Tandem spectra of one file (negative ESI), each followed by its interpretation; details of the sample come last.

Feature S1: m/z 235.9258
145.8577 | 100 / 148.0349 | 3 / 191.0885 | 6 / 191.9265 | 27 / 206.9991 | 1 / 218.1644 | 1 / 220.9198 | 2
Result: Likely inorganic or metal-containing ion. Observed at 9.2 min. CE 35.

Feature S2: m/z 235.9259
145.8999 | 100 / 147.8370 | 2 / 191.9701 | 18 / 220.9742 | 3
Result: Likely inorganic or metal-containing ion. The spectrum may be mixed. Observed at 9.1 min. CE 35.

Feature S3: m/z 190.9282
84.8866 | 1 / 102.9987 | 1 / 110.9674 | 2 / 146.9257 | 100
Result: Likely inorganic or metal-containing ion. Observed at 9.0 min. CE 35.

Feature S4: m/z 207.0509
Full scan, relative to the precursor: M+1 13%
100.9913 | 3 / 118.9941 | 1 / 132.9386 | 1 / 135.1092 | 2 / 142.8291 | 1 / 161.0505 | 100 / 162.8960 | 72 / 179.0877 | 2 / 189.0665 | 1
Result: Tentative composition C7H11O7-. Much of the strong signal is not assigned to this ion. Observed at 8.6 min. CE 35.

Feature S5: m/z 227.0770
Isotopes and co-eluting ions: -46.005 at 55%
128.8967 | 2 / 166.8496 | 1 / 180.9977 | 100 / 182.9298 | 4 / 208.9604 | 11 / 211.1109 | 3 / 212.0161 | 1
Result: Tentative composition C7H15O8-. A better scan would help confirm this. Much of the strong signal is not assigned to this ion. Observed at 9.1 min. CE 35.

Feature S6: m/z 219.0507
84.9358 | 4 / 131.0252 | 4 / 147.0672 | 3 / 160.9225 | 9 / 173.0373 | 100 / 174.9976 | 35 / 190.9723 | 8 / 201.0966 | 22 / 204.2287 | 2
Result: Tentative composition C8H11O7-. A better scan would help confirm this. Much of the strong signal is not assigned to this ion. Observed at 8.7 min. CE 35.

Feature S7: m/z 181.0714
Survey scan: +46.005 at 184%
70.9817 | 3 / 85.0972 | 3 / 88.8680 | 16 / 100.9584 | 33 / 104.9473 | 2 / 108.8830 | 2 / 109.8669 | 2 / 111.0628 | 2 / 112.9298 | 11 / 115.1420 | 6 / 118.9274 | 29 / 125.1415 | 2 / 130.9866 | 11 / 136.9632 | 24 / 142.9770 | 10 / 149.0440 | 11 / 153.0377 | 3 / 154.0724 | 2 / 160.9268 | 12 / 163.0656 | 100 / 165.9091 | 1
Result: Tentative composition C6H13O6-. Much of the strong signal is not assigned to this ion. Observed at 8.7 min. CE 35.

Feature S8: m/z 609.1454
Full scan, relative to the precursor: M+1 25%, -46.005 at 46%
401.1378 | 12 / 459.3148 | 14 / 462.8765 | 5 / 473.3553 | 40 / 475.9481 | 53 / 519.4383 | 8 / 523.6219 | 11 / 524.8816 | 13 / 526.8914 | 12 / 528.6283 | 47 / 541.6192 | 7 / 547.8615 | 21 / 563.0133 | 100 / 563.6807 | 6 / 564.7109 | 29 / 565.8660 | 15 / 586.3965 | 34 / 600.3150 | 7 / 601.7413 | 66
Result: Tentative composition C27H29O16-. Much of the strong signal is not assigned to this ion. Observed at 8.6 min. CE 35.

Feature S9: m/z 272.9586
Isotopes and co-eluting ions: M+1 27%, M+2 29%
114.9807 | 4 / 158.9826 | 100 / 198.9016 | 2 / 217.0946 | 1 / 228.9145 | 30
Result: Likely inorganic or metal-containing ion. A better scan would help confirm this. Observed at 9.2 min. CE 35.

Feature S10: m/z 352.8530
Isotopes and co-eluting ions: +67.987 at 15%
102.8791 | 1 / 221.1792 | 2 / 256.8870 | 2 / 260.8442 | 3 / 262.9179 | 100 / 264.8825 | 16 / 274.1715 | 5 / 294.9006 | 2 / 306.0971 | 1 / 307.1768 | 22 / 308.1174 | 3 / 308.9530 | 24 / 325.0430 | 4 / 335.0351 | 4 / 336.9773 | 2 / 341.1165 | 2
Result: Likely inorganic or metal-containing ion. Observed at 8.7 min. CE 35.

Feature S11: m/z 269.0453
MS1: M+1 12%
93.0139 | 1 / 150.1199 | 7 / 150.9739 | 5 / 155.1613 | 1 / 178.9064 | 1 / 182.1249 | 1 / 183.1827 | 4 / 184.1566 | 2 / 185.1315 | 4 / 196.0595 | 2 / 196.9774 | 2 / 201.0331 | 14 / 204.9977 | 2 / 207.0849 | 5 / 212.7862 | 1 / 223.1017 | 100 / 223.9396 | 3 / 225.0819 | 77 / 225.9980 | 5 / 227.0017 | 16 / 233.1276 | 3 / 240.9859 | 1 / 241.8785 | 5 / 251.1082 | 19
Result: Composition C15H9O5-; not identified further. A better scan would help confirm this. Much of the strong signal is not assigned to this ion. Observed at 8.6 min. CE 35.

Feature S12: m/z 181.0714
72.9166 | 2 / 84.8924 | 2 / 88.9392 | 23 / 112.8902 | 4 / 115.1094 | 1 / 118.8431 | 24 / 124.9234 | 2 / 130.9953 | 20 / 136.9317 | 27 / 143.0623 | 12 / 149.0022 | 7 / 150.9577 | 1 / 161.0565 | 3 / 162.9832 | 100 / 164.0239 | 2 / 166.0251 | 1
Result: Tentative composition C6H13O6-. A better scan would help confirm this. Much of the strong signal is not assigned to this ion. The spectrum may be mixed. Observed at 9.2 min. CE 35.

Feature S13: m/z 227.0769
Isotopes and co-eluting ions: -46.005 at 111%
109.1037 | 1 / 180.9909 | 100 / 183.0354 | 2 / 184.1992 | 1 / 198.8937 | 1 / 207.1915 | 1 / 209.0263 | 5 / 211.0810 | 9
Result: Tentative composition C7H15O8-. A better scan would help confirm this. Much of the strong signal is not assigned to this ion. Observed at 9.0 min. CE 35.

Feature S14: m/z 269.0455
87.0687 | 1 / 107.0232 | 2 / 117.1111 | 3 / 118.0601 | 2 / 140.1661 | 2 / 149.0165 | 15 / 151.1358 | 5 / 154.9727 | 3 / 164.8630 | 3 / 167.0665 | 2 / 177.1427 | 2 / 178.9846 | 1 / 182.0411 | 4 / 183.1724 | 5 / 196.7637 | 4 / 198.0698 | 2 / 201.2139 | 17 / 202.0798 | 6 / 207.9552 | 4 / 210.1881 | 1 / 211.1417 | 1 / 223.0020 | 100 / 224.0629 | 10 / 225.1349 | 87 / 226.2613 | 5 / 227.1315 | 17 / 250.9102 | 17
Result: Composition C15H9O5-; not identified further. A better scan would help confirm this. Much of the strong signal is not assigned to this ion. Observed at 8.7 min. CE 35.

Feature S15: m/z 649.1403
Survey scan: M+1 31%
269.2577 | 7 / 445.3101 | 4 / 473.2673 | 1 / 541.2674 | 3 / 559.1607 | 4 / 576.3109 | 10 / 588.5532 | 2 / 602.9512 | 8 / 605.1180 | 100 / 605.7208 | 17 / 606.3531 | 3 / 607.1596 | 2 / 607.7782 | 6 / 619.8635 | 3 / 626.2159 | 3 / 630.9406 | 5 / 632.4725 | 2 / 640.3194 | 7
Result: Tentative formulas, best first: C21H35N2O17P2- (26% of fragment height). Observed at 8.9 min. CE 35.

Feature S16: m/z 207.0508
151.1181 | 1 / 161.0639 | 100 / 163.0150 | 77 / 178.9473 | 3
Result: Tentative composition C7H11O7-. A better scan would help confirm this. Much of the strong signal is not assigned to this ion. The spectrum may be mixed. Observed at 8.6 min. CE 35.

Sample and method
Listed for the study as a whole: Petroselinum crispum, blank sample
MS platform: LTQ-FT (Thermo Fisher Scientific)
This injection: tissue: shoot; organism: Petroselinum crispum; cultivar: Paramount; treatment: cultivation shelf grown, 34S labeled
Study: LC-MS analysis of parsley
